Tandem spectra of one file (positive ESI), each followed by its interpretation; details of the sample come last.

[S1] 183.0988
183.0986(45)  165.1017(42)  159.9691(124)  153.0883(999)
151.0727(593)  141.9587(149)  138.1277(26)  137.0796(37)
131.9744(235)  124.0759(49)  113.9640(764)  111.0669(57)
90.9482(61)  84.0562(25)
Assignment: Best ion formula, uncertain: C6H11N6O+. This ion alone may not settle the call. Eluted at 1.0 min.
Fragment ions: 183.0986: C6H11N6O+ precursor | 111.0669: C4H7N4+ (C2H4N2O lost)

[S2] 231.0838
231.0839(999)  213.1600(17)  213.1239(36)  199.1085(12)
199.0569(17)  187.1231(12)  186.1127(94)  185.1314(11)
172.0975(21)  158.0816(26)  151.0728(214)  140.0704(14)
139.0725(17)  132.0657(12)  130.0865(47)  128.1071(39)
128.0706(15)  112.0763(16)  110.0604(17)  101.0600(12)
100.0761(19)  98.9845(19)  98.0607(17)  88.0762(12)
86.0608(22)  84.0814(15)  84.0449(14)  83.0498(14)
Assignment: Best ion formula, uncertain: C8H16NaO6+. The call may need more than this one scan. Eluted at 1.1 min.

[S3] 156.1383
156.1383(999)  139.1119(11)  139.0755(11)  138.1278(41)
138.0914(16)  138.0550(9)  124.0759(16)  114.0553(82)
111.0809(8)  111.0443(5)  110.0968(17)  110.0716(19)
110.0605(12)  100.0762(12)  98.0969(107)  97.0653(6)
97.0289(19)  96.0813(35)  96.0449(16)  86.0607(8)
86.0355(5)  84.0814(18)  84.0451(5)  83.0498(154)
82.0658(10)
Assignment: C9H18NO+; most likely C9H17NO as [M+H]+. No structure assigned. Eluted at 1.1 min.
Fragment ions: 156.1383: C9H18NO+ precursor | 139.1119: C9H15O+ (NH3 lost) | 138.1278: C9H16N+ (H2O lost) | 111.0809: C7H11O+ (C2H7N lost) | 110.0968: C7H12N+ (C2H6O lost) | 100.0762: C5H10NO+ (C4H8 lost) | 98.0969: C6H12N+ (C3H6O lost) | 97.0653: C6H9O+ (C3H9N lost) | 96.0813: C6H10N+ (C3H8O lost) | 86.0607: C4H8NO+ (C5H10 lost) | 84.0814: C5H10N+ (C4H8O lost) | 83.0498: C5H7O+ (C4H11N lost) | 82.0658: C5H8N+ (C4H10O lost)

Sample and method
Source given for the study: environmental samples
Acquired on: Q Exactive
Preparation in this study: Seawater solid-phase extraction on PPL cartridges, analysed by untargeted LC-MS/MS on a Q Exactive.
Material: coastal sea water DOM
Extract: PPL solid-phase extraction
Project: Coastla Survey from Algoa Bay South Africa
